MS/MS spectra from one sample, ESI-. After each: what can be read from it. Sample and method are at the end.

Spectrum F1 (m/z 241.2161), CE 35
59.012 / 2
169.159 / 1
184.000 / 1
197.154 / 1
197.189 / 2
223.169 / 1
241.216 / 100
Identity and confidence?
C15H29O2-; most likely C15H30O2 as [M-H]-. No structure assigned. RT = 1.7 min

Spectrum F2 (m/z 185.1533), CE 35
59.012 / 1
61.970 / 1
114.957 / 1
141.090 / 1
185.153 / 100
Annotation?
Best ion formula, uncertain: C11H21O2-. RT = 1.8 min

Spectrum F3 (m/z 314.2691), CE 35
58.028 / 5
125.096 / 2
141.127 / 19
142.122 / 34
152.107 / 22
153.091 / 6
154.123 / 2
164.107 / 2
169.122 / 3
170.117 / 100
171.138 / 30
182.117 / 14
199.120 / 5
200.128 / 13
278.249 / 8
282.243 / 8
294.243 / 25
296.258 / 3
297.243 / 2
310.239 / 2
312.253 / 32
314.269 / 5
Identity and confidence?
Composition C18H36NO3-; not identified further. RT = 1.8 min

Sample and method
Organism: Mus musculus
Acquired on: Thermo Q Exactive Orbitrap
Preparation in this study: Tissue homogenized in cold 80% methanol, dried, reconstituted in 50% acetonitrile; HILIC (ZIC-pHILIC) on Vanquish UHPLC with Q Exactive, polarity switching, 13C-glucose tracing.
Sample: material: placenta; genotype: wild type; method: HILIC, polarity switching, 13C-glucose tracing; chromatography: HILIC; SeQuant ZIC-HILIC (150 x 2.1mm,5um)
Data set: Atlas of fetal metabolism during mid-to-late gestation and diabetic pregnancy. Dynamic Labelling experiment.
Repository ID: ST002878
